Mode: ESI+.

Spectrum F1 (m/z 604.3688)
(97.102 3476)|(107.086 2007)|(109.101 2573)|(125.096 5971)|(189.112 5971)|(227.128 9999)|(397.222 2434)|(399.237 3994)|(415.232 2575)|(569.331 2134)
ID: Best ion formula, uncertain: C30H54NO11+. Retention 308 s.
Peak formulas, by exact mass: m/z 569.331 C30H49O10+ loss of H2O + NH3 | m/z 415.232 C21H35O8+ loss of C9H19NO3 | m/z 399.237 C21H35O7+ | m/z 397.222 C21H33O7+ | m/z 227.128 C12H19O4+ | m/z 189.112 C9H17O4+ | m/z 109.101 C8H13+ | m/z 107.086 C8H11+ | m/z 97.102 C7H13+

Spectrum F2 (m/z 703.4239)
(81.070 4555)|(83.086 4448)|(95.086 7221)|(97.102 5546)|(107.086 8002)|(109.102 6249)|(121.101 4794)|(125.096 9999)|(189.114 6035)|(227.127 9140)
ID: By mass alone: 109.102 C8H13+, 107.086 C8H11+, 97.102 C7H13+, 95.086 C7H11+, 83.086 C6H11+, 81.070 C6H9+. Formula candidates: C36H63O13+ (94% of fragment height). Retention 308 s.

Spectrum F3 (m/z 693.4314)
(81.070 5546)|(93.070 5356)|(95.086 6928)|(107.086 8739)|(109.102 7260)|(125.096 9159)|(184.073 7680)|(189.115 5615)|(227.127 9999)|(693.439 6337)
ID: By mass alone: 109.102 C8H13+, 107.086 C8H11+, 95.086 C7H11+, 93.070 C7H9+, 81.070 C6H9+. Formula candidates: C37H61N2O10+ (100% of fragment height). Retention 308 s.

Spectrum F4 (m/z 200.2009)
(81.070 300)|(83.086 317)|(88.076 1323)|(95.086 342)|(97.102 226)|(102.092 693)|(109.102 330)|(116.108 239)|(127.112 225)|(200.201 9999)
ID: [M+H]+ of C12H25NO; probably Dodecanamide, CCCCCCCCCCCC(N)=O or a near isomer. Retention 309 s.
Peak formulas, by exact mass: m/z 200.201 precursor | m/z 127.112 C8H15O+ loss of C4H11N | m/z 116.108 C6H14NO+ loss of C6H12 | m/z 109.102 C8H13+ loss of C4H13NO | m/z 102.092 C5H12NO+ loss of C7H14 | m/z 97.102 C7H13+ loss of C5H13NO | m/z 95.086 C7H11+ loss of C5H15NO | m/z 88.076 C4H10NO+ loss of C8H16 | m/z 83.086 C6H11+ loss of C6H15NO | m/z 81.070 C6H9+ loss of C6H17NO
Chance of each structure for C12H25NO [M+H]+: Dodecanamide, CCCCCCCCCCCC(N)=O 0.72 | other 0.28

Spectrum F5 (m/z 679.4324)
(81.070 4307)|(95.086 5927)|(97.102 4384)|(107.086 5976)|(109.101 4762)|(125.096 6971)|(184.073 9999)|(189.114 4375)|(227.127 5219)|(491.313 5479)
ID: By mass alone: 109.101 C8H13+, 107.086 C8H11+, 97.102 C7H13+, 95.086 C7H11+, 81.070 C6H9+. Retention 309 s.

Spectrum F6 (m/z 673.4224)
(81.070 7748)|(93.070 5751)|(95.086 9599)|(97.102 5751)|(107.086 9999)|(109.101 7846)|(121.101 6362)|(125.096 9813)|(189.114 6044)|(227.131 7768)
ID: By mass alone: 109.101 C8H13+, 107.086 C8H11+, 97.102 C7H13+, 95.086 C7H11+, 93.070 C7H9+, 81.070 C6H9+. Retention 309 s.

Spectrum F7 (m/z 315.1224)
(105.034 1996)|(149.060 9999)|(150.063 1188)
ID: [M+H]+ of C18H18O5; probably Diethylene glycol dibenzoate, O=C(OCCOCCOC(=O)c1ccccc1)c1ccccc1 or a near isomer. Retention 309 s.
Peak formulas, by exact mass: m/z 149.060 C9H9O2+ loss of C9H10O3 | m/z 105.034 C7H5O+
Chance of each structure for C18H18O5 [M+H]+: Diethylene glycol dibenzoate, O=C(OCCOCCOC(=O)c1ccccc1)c1ccccc1 0.42 | other 0.58

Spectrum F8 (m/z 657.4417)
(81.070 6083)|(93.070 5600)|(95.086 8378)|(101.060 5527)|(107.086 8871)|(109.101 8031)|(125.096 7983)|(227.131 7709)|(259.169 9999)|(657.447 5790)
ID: [M+H]+ of C32H64O13; best candidate, uncertain: CCCCCCCCCC(=O)OCCOCCOCCOCCOCCOCCOCCOCCOCCOCCOCCO. A better scan would help confirm this. Retention 310 s.
Peak formulas, by exact mass: m/z 657.447 precursor | m/z 259.169 C17H23O2+ | m/z 109.101 C8H13+ | m/z 107.086 C8H11+ | m/z 101.060 C5H9O2+ | m/z 95.086 C7H11+ | m/z 93.070 C7H9+ | m/z 81.070 C6H9+
Chance of each structure for C32H64O13 [M+H]+: CCCCCCCCCC(=O)OCCOCCOCCOCCOCCOCCOCCOCCOCCOCCOCCO 0.65 | other 0.35

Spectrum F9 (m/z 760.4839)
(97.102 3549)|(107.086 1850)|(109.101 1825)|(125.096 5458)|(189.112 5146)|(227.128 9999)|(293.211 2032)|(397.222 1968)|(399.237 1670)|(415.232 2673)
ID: Ion C39H70NO13+, likely [M+NH4]+ of C39H66O13; structure open. Retention 310 s.
Peak formulas, by exact mass: m/z 415.232 C21H35O8+ | m/z 399.237 C21H35O7+ | m/z 397.222 C21H33O7+ | m/z 293.211 C18H29O3+ | m/z 227.128 C12H19O4+ | m/z 189.112 C9H17O4+ | m/z 109.101 C8H13+ | m/z 107.086 C8H11+ | m/z 97.102 C7H13+

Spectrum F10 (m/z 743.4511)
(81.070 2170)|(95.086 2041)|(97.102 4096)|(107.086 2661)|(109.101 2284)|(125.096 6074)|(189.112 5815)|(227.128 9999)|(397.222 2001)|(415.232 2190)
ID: By mass alone: 109.101 C8H13+, 107.086 C8H11+, 97.102 C7H13+, 95.086 C7H11+, 81.070 C6H9+. Formula candidates: C46H63O8+ (93% of fragment height). Retention 311 s.

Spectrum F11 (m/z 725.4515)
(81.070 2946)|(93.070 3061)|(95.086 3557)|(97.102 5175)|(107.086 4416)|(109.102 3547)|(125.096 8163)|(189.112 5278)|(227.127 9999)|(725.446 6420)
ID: By mass alone: 109.102 C8H13+, 107.086 C8H11+, 97.102 C7H13+, 95.086 C7H11+, 93.070 C7H9+, 81.070 C6H9+. Retention 311 s.

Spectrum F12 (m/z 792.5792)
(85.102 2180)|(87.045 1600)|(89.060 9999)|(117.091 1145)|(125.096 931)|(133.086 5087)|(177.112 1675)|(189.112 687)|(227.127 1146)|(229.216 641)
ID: By mass alone: 117.091 C6H13O2+, 89.060 C4H9O2+, 87.045 C4H7O2+, 85.102 C6H13+. Often a marker: 89.060 (polyethylene glycol unit); isomers are possible. Retention 311 s.

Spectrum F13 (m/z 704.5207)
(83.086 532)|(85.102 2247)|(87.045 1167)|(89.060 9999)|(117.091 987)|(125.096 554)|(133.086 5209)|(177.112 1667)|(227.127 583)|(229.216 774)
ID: Formula candidates: C38H75NO8P+ (93% of fragment height). The first would be C38H74NO8P as [M+H]+. Assuming C38H75NO8P+: fragments: 229.216 C14H29O2+, 227.127 C12H19O4+, 117.091 C6H13O2+, 87.045 C4H7O2+, 85.102 C6H13+, 83.086 C6H11+. Retention 312 s.

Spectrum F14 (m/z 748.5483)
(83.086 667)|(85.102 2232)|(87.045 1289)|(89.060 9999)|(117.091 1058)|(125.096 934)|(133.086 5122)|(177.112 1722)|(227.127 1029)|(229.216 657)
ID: Formula candidates: C40H79NO9P+ (97% of fragment height). The first would be C40H78NO9P as [M+H]+. Assuming C40H79NO9P+: fragment formulas: 229.216 C14H29O2+, 227.127 C12H19O4+, 117.091 C6H13O2+, 87.045 C4H7O2+, 85.102 C6H13+, 83.086 C6H11+. Retention 312 s.

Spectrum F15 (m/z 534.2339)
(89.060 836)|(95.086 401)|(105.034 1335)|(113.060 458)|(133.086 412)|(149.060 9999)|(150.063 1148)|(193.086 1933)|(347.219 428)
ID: Ion C27H36NO10+, likely [M+NH4]+ of C27H32O10; structure open. Retention 313 s.
Peak formulas, by exact mass: m/z 193.086 C11H13O3+ | m/z 149.060 C9H9O2+ | m/z 133.086 C6H13O3+ | m/z 113.060 C6H9O2+ | m/z 105.034 C7H5O+ | m/z 95.086 C7H11+ | m/z 89.060 C4H9O2+
Chance of each structure for C27H32O10 [M+NH4]+: O=C(CCCC(=O)OCCOCCOC(=O)c1ccccc1)OCCOCCOC(=O)c1ccccc1 (in silico) 0.17 | CC(CC(=O)OCCOCCOC(=O)c1ccccc1)C(=O)OCCOCCOC(=O)c1ccccc1 (in silico) 0.03 | other 0.80

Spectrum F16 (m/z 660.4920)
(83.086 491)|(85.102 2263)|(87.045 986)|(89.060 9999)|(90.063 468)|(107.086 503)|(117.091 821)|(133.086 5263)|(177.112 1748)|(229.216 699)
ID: [M+NH4]+ of C32H66O12; a weak lead is CCCCCCCCCCOCCOCCOCCOCCOCCOCCOCCOCCOCCOCCOCCO or something close to it. Retention 313 s.
Peak formulas, by exact mass: m/z 229.216 C14H29O2+ | m/z 177.112 C8H17O4+ | m/z 133.086 C6H13O3+ | m/z 117.091 C6H13O2+ | m/z 107.086 C8H11+ | m/z 89.060 C4H9O2+ | m/z 87.045 C4H7O2+ | m/z 85.102 C6H13+ | m/z 83.086 C6H11+
Chance of each structure for C32H66O12 [M+NH4]+: CCCCCCCCCCOCCOCCOCCOCCOCCOCCOCCOCCOCCOCCOCCO 0.57 | other 0.43

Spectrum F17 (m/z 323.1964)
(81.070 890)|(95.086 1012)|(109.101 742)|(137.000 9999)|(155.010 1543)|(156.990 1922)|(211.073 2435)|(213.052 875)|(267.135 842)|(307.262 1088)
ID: The ion is C17H27N2O4+. A better scan would help confirm this. Much of the strong signal is not assigned to this ion. Retention 314 s.

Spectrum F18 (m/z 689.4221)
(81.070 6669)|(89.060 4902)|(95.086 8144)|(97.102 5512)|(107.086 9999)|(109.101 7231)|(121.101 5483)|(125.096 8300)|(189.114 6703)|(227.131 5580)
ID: Best ion formula, uncertain: C34H61N2O12+. This ion alone may not settle the call. Retention 314 s.
Peak formulas, by exact mass: m/z 227.131 C15H17NO+• | m/z 189.114 C12H15NO+• | m/z 109.101 C8H13+ | m/z 107.086 C8H11+ | m/z 97.102 C7H13+ | m/z 95.086 C7H11+ | m/z 89.060 C4H9O2+ | m/z 81.070 C6H9+

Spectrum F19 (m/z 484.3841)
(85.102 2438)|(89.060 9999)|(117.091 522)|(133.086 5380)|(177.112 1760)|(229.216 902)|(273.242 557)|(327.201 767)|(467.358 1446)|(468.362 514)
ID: [M+NH4]+ of C24H50O8; a weak lead is CCCCCCCCCCOCCOCCOCCOCCOCCOCCOCCO or something close to it. Retention 315 s.
Peak formulas, by exact mass: m/z 467.358 C24H51O8+ loss of NH3 | m/z 327.201 C14H31O8+ loss of C10H23N | m/z 229.216 C14H29O2+ | m/z 177.112 C8H17O4+ | m/z 133.086 C6H13O3+ | m/z 117.091 C6H13O2+ | m/z 89.060 C4H9O2+ | m/z 85.102 C6H13+
Chance of each structure for C24H50O8 [M+NH4]+: CCCCCCCCCCOCCOCCOCCOCCOCCOCCOCCO 0.51 | other 0.49

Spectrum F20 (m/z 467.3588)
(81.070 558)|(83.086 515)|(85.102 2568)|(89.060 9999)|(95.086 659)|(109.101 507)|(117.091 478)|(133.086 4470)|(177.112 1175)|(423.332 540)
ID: Best ion formula, uncertain: C24H51O8+. This ion alone may not settle the call. Retention 315 s.
Peak formulas, by exact mass: m/z 423.332 C22H47O7+ loss of C2H4O | m/z 177.112 C8H17O4+ | m/z 133.086 C6H13O3+ | m/z 117.091 C6H13O2+ | m/z 109.101 C8H13+ | m/z 95.086 C7H11+ | m/z 89.060 C4H9O2+ | m/z 85.102 C6H13+ | m/z 83.086 C6H11+ | m/z 81.070 C6H9+

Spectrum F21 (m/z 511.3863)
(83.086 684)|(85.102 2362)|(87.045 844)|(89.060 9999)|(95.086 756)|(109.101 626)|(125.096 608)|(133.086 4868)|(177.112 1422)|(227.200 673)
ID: Best ion formula, uncertain: C26H55O9+. Retention 315 s.
Peak formulas, by exact mass: m/z 227.200 C14H27O2+ | m/z 177.112 C8H17O4+ | m/z 133.086 C6H13O3+ | m/z 109.101 C8H13+ | m/z 95.086 C7H11+ | m/z 89.060 C4H9O2+ | m/z 87.045 C4H7O2+ | m/z 85.102 C6H13+ | m/z 83.086 C6H11+
Chance of each structure for C26H54O9 [M+H]+: CCCCCCCCCCOCCOCCOCCOCCOCCOCCOCCOCCO 0.32 | CC(C)CCCCCCCOCCOCCOCCOCCOCCOCCOCCOCCO 0.03 | other 0.65

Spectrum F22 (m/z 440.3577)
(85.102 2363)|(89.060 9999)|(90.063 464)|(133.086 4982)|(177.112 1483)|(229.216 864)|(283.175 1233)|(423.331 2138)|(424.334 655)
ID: [M+NH4]+ of C22H46O7; a weak lead is CCCCCCCCCCOCCOCCOCCOCCOCCOCCO or something close to it. Retention 315 s.
Peak formulas, by exact mass: m/z 423.331 C22H47O7+ loss of NH3 | m/z 283.175 C12H27O7+ loss of C10H23N | m/z 229.216 C14H29O2+ | m/z 177.112 C8H17O4+ | m/z 133.086 C6H13O3+ | m/z 89.060 C4H9O2+ | m/z 85.102 C6H13+
Chance of each structure for C22H46O7 [M+NH4]+: CCCCCCCCCCOCCOCCOCCOCCOCCOCCO 0.40 | CC(C)CCCCCCCOCCOCCOCCOCCOCCOCCO 0.06 | other 0.54

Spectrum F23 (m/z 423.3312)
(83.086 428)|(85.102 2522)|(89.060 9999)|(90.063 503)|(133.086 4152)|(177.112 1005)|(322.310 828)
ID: [M+H]+ of C22H46O7; a weak lead is CCCCCCCCCCOCCOCCOCCOCCOCCOCCO or something close to it. Retention 316 s.
Peak formulas, by exact mass: m/z 177.112 C8H17O4+ | m/z 133.086 C6H13O3+ | m/z 89.060 C4H9O2+ | m/z 85.102 C6H13+ | m/z 83.086 C6H11+
Chance of each structure for C22H46O7 [M+H]+: CCCCCCCCCCOCCOCCOCCOCCOCCOCCO 0.61 | CCCCCC(CCC)COCCOCCOCCOCCOCCOCCO 0.05 | other 0.34

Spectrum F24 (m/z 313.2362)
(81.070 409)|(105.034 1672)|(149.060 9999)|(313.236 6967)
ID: Best ion formula, uncertain: C18H33O4+. A better scan would help confirm this. Retention 316 s.
Peak formulas, by exact mass: m/z 313.236 precursor | m/z 149.060 C9H9O2+ loss of C9H24O2 | m/z 105.034 C7H5O+ | m/z 81.070 C6H9+

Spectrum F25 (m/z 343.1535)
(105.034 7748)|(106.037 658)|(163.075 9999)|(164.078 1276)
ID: [M+H]+ of C20H22O5; best candidate, uncertain: Di(propylene glycol) dibenzoate, CC(COCC(C)OC(=O)c1ccccc1)OC(=O)c1ccccc1. Retention 317 s.
Peak formulas, by exact mass: m/z 163.075 C10H11O2+ loss of C10H12O3 | m/z 105.034 C7H5O+
Chance of each structure for C20H22O5 [M+H]+: Di(propylene glycol) dibenzoate, CC(COCC(C)OC(=O)c1ccccc1)OC(=O)c1ccccc1 0.61 | 2-(2-benzoyloxypropoxy)propyl benzoate, CC(COC(=O)c1ccccc1)OCC(C)OC(=O)c1ccccc1 0.11 | 3-(3-benzoyloxypropoxy)propyl benzoate, O=C(OCCCOCCCOC(=O)c1ccccc1)c1ccccc1 0.10 | 2-(1-benzoyloxypropan-2-yloxy)propyl benzoate, CC(COC(=O)c1ccccc1)OC(C)COC(=O)c1ccccc1 0.09 | other 0.09

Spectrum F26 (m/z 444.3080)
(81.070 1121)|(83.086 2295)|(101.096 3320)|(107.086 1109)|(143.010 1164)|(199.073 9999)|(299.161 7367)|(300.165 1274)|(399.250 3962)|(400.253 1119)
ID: Ion C20H47NO7P+, likely [M+NH4]+ of C20H43O7P; structure open. Retention 321 s.
Peak formulas, by exact mass: m/z 399.250 C18H40O7P+ loss of C2H7N | m/z 299.161 C12H28O6P+ loss of C8H19NO | m/z 199.073 C6H16O5P+ | m/z 143.010 C2H8O5P+ | m/z 107.086 C8H11+ | m/z 101.096 C6H13O+ | m/z 83.086 C6H11+ | m/z 81.070 C6H9+
Chance of each structure for C20H43O7P [M+NH4]+: CCCCCCOCCOP(=O)(OCCOCCCC)OCCOCCCC (in silico) 0.10 | other 0.90

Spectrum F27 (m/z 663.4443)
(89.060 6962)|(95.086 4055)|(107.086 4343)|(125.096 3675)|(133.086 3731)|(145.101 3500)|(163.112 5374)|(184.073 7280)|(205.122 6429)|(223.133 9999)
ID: By mass alone: 145.101 C11H13+, 107.086 C8H11+, 95.086 C7H11+, 89.060 C4H9O2+. Often a marker: 89.060 (polyethylene glycol unit); isomers are possible. Formula candidates: C38H63O9+ (92% of fragment height). Retention 322 s.

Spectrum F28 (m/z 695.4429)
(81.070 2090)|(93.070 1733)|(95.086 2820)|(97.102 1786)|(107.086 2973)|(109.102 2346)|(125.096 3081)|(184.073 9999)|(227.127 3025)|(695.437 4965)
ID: By mass alone: 109.102 C8H13+, 107.086 C8H11+, 97.102 C7H13+, 95.086 C7H11+, 93.070 C7H9+, 81.070 C6H9+. Retention 322 s.

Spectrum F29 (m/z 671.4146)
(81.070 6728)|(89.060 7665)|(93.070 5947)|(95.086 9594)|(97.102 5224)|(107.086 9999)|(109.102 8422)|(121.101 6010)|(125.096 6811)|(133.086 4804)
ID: Formula candidates: C39H59O9+ (96% of fragment height). The first would be C39H58O9 as [M+H]+. Assuming C39H59O9+: assigned ions: 109.102 C8H13+, 107.086 C8H11+, 97.102 C7H13+, 95.086 C7H11+, 93.070 C7H9+, 81.070 C6H9+. Retention 322 s.

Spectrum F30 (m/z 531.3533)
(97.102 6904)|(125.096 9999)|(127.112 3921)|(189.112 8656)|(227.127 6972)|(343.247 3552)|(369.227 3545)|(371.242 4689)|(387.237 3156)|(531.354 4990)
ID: Best ion formula, uncertain: C28H51O9+. Retention 322 s.
Peak formulas, by exact mass: m/z 531.354 precursor | m/z 387.237 C20H35O7+ loss of C8H16O2 | m/z 371.242 C20H35O6+ loss of C8H16O3 | m/z 369.227 C20H33O6+ loss of C8H18O3 | m/z 343.247 C19H35O5+ loss of C9H16O4 | m/z 227.127 C12H19O4+ | m/z 189.112 C9H17O4+ | m/z 127.112 C8H15O+ | m/z 97.102 C7H13+

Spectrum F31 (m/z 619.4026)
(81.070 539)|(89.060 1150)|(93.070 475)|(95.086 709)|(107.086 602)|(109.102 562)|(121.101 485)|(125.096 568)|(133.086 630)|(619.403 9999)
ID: By mass alone: 133.086 C6H13O3+, 109.102 C8H13+, 107.086 C8H11+, 95.086 C7H11+, 93.070 C7H9+, 89.060 C4H9O2+, 81.070 C6H9+. Often a marker: 133.086 (polyethylene glycol unit), 89.060 (polyethylene glycol unit); isomers are possible. Retention 323 s.

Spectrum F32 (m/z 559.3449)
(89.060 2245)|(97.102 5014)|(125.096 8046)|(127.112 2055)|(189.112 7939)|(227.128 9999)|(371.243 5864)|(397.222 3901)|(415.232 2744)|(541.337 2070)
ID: Best ion formula, uncertain: C29H51O10+. Retention 323 s.
Peak formulas, by exact mass: m/z 541.337 C29H49O9+ loss of H2O | m/z 415.232 C21H35O8+ loss of C8H16O2 | m/z 397.222 C21H33O7+ loss of C8H18O3 | m/z 371.243 C20H35O6+ loss of C9H16O4 | m/z 227.128 C12H19O4+ | m/z 189.112 C9H17O4+ | m/z 127.112 C8H15O+ | m/z 97.102 C7H13+ | m/z 89.060 C4H9O2+

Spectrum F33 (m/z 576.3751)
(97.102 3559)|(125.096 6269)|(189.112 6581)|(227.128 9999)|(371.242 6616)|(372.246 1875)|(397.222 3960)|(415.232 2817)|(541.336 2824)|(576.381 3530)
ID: Best ion formula, uncertain: C29H54NO10+. Retention 323 s.
Peak formulas, by exact mass: m/z 576.381 precursor | m/z 541.336 C29H49O9+ loss of H2O + NH3 | m/z 415.232 C21H35O8+ loss of C8H19NO2 | m/z 371.242 C20H35O6+ | m/z 227.128 C12H19O4+ | m/z 189.112 C9H17O4+ | m/z 97.102 C7H13+

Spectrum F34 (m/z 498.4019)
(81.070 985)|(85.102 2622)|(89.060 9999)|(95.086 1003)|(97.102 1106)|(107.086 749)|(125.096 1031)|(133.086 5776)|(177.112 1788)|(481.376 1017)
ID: [M+NH4]+ of C25H52O8; a weak lead is CCCCCCCCCCCOCCOCCOCCOCCOCCOCCOCCO or something close to it. Retention 323 s.
Peak formulas, by exact mass: m/z 481.376 C25H53O8+ loss of NH3 | m/z 177.112 C8H17O4+ | m/z 133.086 C6H13O3+ | m/z 107.086 C8H11+ | m/z 97.102 C7H13+ | m/z 95.086 C7H11+ | m/z 89.060 C4H9O2+ | m/z 85.102 C6H13+ | m/z 81.070 C6H9+
Chance of each structure for C25H52O8 [M+NH4]+: CCCCCCCCCCCOCCOCCOCCOCCOCCOCCOCCO 0.37 | other 0.63

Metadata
Listed for the study as a whole: Homo sapiens, environmental samples
MS platform: Orbitrap (Q-Exactive)
Study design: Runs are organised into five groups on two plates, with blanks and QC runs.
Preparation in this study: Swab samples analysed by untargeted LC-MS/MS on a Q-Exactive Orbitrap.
Sample: material: swab
